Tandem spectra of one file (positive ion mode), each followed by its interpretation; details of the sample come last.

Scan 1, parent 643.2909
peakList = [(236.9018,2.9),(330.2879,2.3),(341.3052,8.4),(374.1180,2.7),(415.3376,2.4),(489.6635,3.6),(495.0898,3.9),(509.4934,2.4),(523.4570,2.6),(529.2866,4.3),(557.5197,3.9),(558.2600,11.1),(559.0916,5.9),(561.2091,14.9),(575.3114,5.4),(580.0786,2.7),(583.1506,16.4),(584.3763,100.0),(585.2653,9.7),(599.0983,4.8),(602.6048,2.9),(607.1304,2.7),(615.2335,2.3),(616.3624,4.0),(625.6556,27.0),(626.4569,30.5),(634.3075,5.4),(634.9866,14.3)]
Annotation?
Composition C33H50NaO7P2+; not identified further. This ion alone may not settle the call. Retention 12.3 min.

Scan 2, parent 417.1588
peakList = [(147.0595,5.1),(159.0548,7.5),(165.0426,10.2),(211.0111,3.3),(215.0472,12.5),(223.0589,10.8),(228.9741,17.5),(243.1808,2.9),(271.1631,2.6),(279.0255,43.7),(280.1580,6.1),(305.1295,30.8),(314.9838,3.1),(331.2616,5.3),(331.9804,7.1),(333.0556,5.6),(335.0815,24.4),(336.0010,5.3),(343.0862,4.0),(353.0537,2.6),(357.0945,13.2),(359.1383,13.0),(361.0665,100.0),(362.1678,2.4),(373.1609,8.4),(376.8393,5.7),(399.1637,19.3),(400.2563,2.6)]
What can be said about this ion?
Best ion formula, uncertain: C19H31O6P2+. A better scan would help confirm this. Some main peaks are unassigned, so the spectrum may be mixed. Retention 12.6 min.

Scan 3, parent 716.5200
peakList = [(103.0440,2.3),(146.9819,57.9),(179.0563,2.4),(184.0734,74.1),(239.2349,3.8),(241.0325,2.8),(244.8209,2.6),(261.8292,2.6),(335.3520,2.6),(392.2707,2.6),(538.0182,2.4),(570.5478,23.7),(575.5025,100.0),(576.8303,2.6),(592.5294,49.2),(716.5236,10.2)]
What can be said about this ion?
Composition C39H75NO8P+; not identified further. Class: Glycerophospholipids. A better scan would help confirm this. Retention 19.3 min.
Peak formulas, by exact mass: 184.0734: C5H15NO4P+; 570.5478: C35H72NO4+ (C4H3O4P lost); 575.5025: C37H67O4+ (C2H8NO4P lost); 592.5294: C37H70NO4+ (C2H5O4P lost); 716.5236: precursor

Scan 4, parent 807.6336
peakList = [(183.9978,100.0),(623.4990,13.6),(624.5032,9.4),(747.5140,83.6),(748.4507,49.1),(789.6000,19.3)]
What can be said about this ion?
Best ion formula, uncertain: C47H88N2O6P+. A better scan would help confirm this. Some main peaks are unassigned, so the spectrum may be mixed. Retention 19.8 min.

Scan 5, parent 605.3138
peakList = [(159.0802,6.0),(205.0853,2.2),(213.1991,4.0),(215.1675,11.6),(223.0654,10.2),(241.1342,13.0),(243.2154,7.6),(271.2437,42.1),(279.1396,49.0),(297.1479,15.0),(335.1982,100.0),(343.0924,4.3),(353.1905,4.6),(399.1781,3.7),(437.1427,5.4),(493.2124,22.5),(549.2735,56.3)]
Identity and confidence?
Composition C33H51O6P2+; not identified further. A better scan would help confirm this. Retention 20.1 min.

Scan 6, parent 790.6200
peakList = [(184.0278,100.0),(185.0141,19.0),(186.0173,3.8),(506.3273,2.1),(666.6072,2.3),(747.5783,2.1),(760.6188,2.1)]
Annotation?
Best ion formula, uncertain: C47H84NO8+. A better scan would help confirm this. Some main peaks are unassigned, so the spectrum may be mixed. Retention 22.2 min.

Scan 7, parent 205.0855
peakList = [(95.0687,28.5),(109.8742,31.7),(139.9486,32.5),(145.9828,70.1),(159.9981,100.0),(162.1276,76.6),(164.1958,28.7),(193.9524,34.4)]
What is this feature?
Best ion formula, uncertain: C12H13O3+. A better scan would help confirm this. Retention 25.6 min.

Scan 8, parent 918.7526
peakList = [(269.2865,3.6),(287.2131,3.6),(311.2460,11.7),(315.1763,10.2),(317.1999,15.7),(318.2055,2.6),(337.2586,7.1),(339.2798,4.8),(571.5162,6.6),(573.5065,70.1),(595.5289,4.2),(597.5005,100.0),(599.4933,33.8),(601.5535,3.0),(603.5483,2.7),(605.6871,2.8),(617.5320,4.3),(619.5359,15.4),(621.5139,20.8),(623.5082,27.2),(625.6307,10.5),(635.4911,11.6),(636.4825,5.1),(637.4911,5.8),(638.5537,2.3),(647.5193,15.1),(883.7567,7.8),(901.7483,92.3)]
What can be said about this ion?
Best ion formula, uncertain: C59H100NO6+. Retention 26.2 min.
Peak formulas, by exact mass: 317.1999: C19H27NO3+•; 337.2586: C17H37O6+; 573.5065: C34H69O6+; 595.5289: C37H71O5+; 597.5005: C43H65O+; 599.4933: C38H65NO4+•; 617.5320: C43H69O2+; 621.5139: C41H67NO3+•; 625.6307: C44H81O+; 635.4911: C41H65NO4+•; 901.7483: C59H99NO5+•

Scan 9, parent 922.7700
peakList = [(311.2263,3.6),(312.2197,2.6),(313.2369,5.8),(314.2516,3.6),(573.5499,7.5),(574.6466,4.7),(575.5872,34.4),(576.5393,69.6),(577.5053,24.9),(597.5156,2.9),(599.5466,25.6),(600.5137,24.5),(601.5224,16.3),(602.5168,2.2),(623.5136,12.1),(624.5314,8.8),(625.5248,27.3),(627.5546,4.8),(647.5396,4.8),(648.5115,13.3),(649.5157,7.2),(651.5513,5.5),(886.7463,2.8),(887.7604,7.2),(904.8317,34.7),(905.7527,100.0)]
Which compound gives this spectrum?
Best ion formula, uncertain: C59H102NO6+. What was isolated is the M+2 isotope of that ion. Retention 26.8 min.

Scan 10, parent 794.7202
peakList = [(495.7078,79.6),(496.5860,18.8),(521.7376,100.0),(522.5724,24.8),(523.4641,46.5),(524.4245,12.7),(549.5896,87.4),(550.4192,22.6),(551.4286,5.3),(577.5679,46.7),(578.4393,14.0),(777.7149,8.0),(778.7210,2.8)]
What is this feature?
Best ion formula, uncertain: C49H96NO6+. Some main peaks are unassigned, so the spectrum may be mixed. Retention 26.9 min.

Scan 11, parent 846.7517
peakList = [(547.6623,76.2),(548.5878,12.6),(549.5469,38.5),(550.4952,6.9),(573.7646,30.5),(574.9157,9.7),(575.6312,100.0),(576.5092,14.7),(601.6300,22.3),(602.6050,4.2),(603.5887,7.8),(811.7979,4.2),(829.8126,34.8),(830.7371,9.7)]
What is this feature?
Best ion formula, uncertain: C53H100NO6+. Retention 26.9 min.

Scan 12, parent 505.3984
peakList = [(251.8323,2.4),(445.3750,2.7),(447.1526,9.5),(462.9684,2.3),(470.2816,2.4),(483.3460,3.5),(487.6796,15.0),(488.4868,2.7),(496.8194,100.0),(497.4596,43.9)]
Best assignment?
Best ion formula, uncertain: C30H53N2O4+. A better scan would help confirm this. Some main peaks are unassigned, so the spectrum may be mixed. Retention 28.6 min.

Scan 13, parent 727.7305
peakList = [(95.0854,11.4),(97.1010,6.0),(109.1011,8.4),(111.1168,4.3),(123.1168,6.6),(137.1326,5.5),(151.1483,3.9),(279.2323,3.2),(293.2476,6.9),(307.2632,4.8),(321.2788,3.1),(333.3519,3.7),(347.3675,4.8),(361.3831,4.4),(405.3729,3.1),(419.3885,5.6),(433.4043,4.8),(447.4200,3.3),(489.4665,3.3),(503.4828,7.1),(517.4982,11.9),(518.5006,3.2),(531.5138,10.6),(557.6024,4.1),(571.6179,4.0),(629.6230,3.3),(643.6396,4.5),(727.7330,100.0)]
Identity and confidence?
Best ion formula, uncertain: C50H95O2+. Retention 29.8 min.
Peak formulas, by exact mass: 95.0854: C7H11+; 97.1010: C7H13+; 109.1011: C8H13+; 111.1168: C8H15+; 123.1168: C9H15+; 137.1326: C10H17+; 151.1483: C11H19+; 279.2323: C18H31O2+; 293.2476: C19H33O2+; 307.2632: C20H35O2+; 321.2788: C21H37O2+; 333.3519: C24H45+; 347.3675: C25H47+; 361.3831: C26H49+; 405.3729: C27H49O2+; 419.3885: C28H51O2+; 433.4043: C29H53O2+; 447.4200: C30H55O2+; 489.4665: C33H61O2+; 503.4828: C34H63O2+; 517.4982: C35H65O2+; 531.5138: C36H67O2+ (C14H28 lost); 557.6024: C40H77+ (C10H18O2 lost); 571.6179: C41H79+ (C9H16O2 lost); 629.6230: C43H81O2+ (C7H14 lost); 643.6396: C44H83O2+ (C6H12 lost); 727.7330: precursor

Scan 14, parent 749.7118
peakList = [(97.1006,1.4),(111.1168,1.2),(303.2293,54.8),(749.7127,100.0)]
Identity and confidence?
Candidate ion formulas, none certain: C47H93N2O4+ 0.26; C50H94NaO2+ 0.11. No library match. Retention 29.8 min.

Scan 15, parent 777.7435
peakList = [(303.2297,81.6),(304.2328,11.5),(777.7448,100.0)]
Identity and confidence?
Best ion formula, uncertain: C52H98NaO2+. This ion alone may not settle the call. Retention 30.3 min.
Peak formulas, by exact mass: 303.2297: C18H32NaO2+; 777.7448: precursor

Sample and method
Source: Homo sapiens
Mass spectrometer: LTQ Velos ETD
Sample: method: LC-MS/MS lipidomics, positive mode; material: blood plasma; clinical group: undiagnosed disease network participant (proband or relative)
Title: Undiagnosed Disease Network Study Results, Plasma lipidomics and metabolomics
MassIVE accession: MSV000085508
